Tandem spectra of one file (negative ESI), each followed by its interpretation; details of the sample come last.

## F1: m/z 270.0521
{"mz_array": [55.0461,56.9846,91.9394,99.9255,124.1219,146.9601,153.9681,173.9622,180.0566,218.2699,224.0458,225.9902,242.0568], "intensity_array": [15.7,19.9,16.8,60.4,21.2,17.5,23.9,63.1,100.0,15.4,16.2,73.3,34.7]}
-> Mass differences fit CO to 242.0568, CH2O2 to 224.0458.

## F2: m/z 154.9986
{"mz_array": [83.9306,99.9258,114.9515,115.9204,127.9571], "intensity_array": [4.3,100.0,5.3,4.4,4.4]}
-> Likely formula C6H4O5 ([M-H]-, ion C6H3O5-). Much of the strong signal is not assigned to this ion.

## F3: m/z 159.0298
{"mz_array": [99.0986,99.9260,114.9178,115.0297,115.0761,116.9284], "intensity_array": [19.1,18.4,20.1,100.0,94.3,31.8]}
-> Best ion formula, uncertain: C6H7O5-. Much of the strong signal is not assigned to this ion.

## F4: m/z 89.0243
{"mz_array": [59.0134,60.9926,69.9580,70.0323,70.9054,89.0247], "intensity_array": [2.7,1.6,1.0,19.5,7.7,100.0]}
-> Best ion formula, uncertain: C3H5O3-.

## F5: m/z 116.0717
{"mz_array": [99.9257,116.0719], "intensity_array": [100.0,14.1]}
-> Likely formula C5H11NO2 ([M-H]-, ion C5H10NO2-). Much of the strong signal is not assigned to this ion.

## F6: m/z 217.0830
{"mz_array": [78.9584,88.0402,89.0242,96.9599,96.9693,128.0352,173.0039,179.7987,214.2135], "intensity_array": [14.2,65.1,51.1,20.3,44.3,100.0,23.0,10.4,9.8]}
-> Mass differences fit C5H7NO3 to 88.0402. Candidate ion formulas, none certain: C8H13N2O5-, score 0.58. If right, neutral C8H14N2O5, [M-H]-. Assuming C8H13N2O5-: fragment formulas: 128.0352 C5H6NO3-, 89.0242 C3H5O3-, 88.0402 C3H6NO2-.

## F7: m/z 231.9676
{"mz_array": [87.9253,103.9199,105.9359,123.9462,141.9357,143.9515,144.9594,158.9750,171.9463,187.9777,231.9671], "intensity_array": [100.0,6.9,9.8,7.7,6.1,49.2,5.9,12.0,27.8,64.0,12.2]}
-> Reads as inorganic or metal-containing ion. (p = 0.80).

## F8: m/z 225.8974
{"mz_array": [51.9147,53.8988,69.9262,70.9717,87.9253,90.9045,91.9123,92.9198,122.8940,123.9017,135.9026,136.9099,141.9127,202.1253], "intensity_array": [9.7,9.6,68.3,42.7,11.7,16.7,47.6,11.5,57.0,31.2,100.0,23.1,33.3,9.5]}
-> Reads as inorganic or metal-containing ion. (p = 0.65).

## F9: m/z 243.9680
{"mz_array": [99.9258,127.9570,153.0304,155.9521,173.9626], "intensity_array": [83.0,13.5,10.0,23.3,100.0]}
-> Reads as inorganic or metal-containing ion. (p = 0.80).

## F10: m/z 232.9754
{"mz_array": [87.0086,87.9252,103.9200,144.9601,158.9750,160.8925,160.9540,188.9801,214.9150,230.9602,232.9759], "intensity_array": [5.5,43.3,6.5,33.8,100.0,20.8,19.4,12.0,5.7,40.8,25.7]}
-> Reads as inorganic or metal-containing ion. (p = 0.80).

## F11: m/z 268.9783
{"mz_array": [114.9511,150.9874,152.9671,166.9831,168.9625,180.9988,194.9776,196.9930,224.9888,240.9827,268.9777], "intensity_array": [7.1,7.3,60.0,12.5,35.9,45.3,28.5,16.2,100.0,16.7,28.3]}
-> Reads as inorganic or metal-containing ion. (p = 0.80).

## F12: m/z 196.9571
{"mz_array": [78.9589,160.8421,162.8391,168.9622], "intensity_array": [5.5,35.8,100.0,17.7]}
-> Reads as inorganic or metal-containing ion. (p = 0.80).

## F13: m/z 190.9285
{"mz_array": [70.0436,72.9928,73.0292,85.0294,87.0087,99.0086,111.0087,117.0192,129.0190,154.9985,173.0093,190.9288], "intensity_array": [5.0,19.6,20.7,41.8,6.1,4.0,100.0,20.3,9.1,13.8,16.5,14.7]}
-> Not annotated.

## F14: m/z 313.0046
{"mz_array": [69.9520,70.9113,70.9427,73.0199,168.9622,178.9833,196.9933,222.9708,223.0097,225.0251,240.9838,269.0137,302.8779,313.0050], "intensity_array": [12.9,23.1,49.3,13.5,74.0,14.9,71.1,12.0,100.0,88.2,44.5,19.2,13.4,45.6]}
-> Mass differences fit CO2 to 269.0137.

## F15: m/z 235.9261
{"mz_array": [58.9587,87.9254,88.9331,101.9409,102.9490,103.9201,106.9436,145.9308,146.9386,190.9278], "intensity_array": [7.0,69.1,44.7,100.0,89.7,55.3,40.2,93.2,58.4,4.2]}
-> Reads as inorganic or metal-containing ion. (p = 0.80).
